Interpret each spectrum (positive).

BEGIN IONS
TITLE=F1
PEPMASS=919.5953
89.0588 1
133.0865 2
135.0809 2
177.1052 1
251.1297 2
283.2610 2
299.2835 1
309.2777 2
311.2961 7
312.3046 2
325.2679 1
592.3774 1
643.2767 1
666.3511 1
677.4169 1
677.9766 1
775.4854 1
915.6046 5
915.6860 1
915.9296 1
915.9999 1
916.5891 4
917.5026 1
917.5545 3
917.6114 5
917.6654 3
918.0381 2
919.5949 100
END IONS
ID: Fragments with one fitting formula: 135.0809 C9H11O+, 133.0865 C6H13O3+. Formula: undetermined. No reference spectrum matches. tR 464 s.

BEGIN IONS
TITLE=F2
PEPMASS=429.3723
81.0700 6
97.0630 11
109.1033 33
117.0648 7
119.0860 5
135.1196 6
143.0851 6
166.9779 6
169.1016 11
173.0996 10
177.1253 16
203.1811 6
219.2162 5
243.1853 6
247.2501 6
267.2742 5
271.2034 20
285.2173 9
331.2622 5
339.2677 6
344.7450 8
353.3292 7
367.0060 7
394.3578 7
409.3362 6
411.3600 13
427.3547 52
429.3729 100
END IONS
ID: Best ion formula, uncertain: C29H49O2+. tR 494 s.

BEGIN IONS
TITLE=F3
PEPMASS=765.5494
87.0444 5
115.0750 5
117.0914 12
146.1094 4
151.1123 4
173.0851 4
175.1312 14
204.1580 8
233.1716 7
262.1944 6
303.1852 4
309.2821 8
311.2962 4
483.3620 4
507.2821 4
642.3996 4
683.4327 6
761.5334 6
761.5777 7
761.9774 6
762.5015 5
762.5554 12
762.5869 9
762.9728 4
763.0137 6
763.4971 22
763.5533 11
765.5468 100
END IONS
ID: Fragments with one fitting formula: 151.1123 C10H15O+, 117.0914 C6H13O2+, 87.0444 C4H7O2+. Formula: undetermined. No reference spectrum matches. tR 500 s.

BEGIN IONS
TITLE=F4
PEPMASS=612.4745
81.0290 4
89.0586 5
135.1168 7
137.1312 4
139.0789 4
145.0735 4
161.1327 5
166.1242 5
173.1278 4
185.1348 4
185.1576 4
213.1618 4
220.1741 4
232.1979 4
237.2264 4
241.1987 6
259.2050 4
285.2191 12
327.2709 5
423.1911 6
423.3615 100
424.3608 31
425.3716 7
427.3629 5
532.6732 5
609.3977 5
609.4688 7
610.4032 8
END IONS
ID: Fragments with one fitting formula: 161.1327 C12H17+, 135.1168 C10H15+. Formula: undetermined. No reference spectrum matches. tR 514 s.

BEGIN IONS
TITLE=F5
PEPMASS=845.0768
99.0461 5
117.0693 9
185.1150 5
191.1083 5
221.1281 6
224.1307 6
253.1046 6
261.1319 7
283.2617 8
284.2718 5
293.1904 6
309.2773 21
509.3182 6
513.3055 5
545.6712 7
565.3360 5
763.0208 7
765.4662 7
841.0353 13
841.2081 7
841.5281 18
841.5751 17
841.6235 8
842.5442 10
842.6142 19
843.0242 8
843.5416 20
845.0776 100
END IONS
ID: Fragments with one fitting formula: 117.0693 C9H9+. Formula: undetermined. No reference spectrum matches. tR 514 s.

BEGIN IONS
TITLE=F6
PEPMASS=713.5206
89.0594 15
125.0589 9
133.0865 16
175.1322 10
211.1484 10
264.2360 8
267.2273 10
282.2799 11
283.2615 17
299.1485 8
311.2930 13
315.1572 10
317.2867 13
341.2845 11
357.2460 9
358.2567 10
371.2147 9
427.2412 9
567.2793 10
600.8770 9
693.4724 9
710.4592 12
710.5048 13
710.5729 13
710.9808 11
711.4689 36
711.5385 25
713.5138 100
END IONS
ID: Fragments with one fitting formula: 133.0865 C6H13O3+, 89.0594 C4H9O2+. Formula: undetermined. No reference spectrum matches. tR 529 s.

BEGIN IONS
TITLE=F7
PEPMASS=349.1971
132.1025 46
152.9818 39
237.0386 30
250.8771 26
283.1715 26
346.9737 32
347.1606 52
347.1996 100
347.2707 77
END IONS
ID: Best ion formula, uncertain: C18H30NaO5+. This scan alone may not settle the call. tR 575 s.
